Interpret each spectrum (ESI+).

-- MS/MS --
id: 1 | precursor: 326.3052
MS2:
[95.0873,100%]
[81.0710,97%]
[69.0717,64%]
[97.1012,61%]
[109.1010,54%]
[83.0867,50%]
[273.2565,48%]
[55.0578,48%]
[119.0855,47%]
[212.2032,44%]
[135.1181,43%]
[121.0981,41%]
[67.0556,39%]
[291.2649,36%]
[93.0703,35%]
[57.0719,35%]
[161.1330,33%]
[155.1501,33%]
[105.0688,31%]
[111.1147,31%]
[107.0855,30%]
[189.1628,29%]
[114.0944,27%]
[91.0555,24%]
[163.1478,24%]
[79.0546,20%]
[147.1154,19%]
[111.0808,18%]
Ion formula C20H40NO2+; adduct and structure open. RT = 8.1 min.
Fragment ions: 273.2565 C20H33+ loss of 2 H2O + NH3; 163.1478 C12H19+ loss of C8H21NO2; 161.1330 C12H17+ loss of C8H23NO2; 147.1154 C11H15+ loss of C9H25NO2; 135.1181 C10H15+ loss of C10H25NO2; 119.0855 C9H11+; 111.0808 C7H11O+; 109.1010 C8H13+; 107.0855 C8H11+; 105.0688 C8H9+; 97.1012 C7H13+; 93.0703 C7H9+; 91.0555 C7H7+; 83.0867 C6H11+; 81.0710 C6H9+; 79.0546 C6H7+; 67.0556 C5H7+

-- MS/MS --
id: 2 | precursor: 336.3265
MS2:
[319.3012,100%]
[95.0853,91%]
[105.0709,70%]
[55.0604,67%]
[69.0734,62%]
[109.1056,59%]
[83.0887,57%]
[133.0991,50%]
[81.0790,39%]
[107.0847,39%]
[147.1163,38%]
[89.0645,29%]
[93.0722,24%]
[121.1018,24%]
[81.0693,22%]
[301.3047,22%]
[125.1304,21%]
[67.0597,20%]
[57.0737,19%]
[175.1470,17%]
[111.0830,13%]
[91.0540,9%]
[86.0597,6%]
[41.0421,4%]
Ion formula C22H42NO+; adduct and structure open. RT = 8.0 min

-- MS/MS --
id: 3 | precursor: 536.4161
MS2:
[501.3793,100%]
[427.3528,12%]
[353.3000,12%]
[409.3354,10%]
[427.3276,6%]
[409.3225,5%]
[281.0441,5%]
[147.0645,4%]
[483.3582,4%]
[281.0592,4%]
Ion C28H58NO8+, likely [M+NH4]+ of C28H54O8; structure open. Class: Glycerolipids. This scan alone may not settle the call. RT = 8.0 min.
Fragment ions: 501.3793 C28H53O7+ loss of H2O + NH3; 147.0645 C6H11O4+
Candidates for C28H54O8 [M+NH4]+, with the chance of each: O=C(CCCCCCCCCCCCCCCCCCCCC(=O)OCC(O)CO)OCC(O)CO (in silico) (0.13); O=C(CCCCCCCCCCCCCCCCCCCCC(=O)OC(CO)CO)OC(CO)CO (in silico) (0.04); CC(C)CCCCCCCCCCCCCCCC(CC(=O)OCC(O)CO)C(=O)OCC(O)CO (0.04); not listed (0.79)

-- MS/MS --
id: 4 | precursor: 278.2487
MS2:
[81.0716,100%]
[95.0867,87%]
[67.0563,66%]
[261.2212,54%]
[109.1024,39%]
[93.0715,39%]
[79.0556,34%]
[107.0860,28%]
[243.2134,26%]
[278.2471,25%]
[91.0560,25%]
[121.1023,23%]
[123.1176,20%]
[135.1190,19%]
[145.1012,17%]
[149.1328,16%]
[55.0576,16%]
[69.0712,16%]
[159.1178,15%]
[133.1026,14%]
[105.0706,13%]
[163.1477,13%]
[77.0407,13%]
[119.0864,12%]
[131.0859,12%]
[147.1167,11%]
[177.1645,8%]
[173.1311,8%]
Ion formula C18H32NO+; adduct and structure open. RT = 8.0 min.
Fragment ions: 278.2471 C18H32NO+ precursor; 261.2212 C18H29O+ loss of NH3; 177.1645 C13H21+ loss of C5H11NO; 163.1477 C12H19+ loss of C6H13NO; 149.1328 C11H17+ loss of C7H15NO; 147.1167 C11H15+ loss of C7H17NO; 145.1012 C11H13+ loss of C7H19NO; 133.1026 C10H13+ loss of C8H19NO; 131.0859 C10H11+ loss of C8H21NO; 123.1176 C9H15+ loss of C9H17NO; 121.1023 C9H13+ loss of C9H19NO; 119.0864 C9H11+ loss of C9H21NO; 109.1024 C8H13+ loss of C10H19NO; 107.0860 C8H11+ loss of C10H21NO; 105.0706 C8H9+ loss of C10H23NO; 95.0867 C7H11+ loss of C11H21NO; 79.0556 C6H7+ loss of C12H25NO; 69.0712 C5H9+

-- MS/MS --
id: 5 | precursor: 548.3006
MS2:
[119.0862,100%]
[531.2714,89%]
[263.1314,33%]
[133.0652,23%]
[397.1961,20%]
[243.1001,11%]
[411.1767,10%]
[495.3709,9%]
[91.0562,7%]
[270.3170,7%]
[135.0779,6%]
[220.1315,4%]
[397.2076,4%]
Best ion formula, uncertain: C33H42NO6+. RT = 8.0 min.
Fragment ions: 531.2714 C33H39O6+ loss of NH3; 411.1767 C24H27O6+ loss of C9H15N; 243.1001 C15H15O3+; 220.1315 C13H18NO2+; 133.0652 C9H9O+; 119.0862 C9H11+

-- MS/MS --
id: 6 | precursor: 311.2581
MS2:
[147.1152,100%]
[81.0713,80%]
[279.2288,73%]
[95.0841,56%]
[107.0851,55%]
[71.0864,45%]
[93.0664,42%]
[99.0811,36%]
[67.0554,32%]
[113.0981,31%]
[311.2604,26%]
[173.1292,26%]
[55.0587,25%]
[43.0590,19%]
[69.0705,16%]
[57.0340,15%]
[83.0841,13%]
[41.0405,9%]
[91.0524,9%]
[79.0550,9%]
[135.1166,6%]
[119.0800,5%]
Ion formula C19H35O3+; adduct and structure open. RT = 8.1 min.
Fragment ions: 311.2604 C19H35O3+ precursor; 135.1166 C10H15+ loss of C9H20O3; 107.0851 C8H11+; 99.0811 C6H11O+; 95.0841 C7H11+; 83.0841 C6H11+; 81.0713 C6H9+; 79.0550 C6H7+; 71.0864 C5H11+; 69.0705 C5H9+; 67.0554 C5H7+; 57.0340 C3H5O+

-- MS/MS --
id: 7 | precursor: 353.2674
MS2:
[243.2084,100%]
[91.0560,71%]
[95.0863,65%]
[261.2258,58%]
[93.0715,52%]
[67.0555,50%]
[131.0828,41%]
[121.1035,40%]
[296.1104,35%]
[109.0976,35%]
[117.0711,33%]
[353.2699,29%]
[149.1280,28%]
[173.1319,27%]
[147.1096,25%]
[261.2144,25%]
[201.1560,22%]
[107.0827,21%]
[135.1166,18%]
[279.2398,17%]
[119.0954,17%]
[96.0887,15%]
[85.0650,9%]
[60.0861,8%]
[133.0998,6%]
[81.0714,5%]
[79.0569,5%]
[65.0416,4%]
Ion formula C21H37O4+; adduct and structure open. Much of the strong signal is not assigned to this ion. RT = 8.1 min

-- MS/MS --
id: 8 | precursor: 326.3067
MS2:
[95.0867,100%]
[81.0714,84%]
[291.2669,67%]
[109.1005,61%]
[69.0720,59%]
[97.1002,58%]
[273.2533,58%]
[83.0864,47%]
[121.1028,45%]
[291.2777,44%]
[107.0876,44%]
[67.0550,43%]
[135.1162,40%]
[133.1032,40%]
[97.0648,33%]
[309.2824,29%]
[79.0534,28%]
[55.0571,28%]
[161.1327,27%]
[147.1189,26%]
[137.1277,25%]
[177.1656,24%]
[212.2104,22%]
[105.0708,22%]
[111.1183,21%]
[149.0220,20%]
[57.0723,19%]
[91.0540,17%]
Ion formula C20H40NO2+; adduct and structure open. RT = 8.0 min

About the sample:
Source given for the study: unidentified soil organisms
Mass spectrometer: TripleTOF 5600
Method: positive mode, TripleTOF 5600
Material: soil
Dataset: Nitrogen deposition soil samples
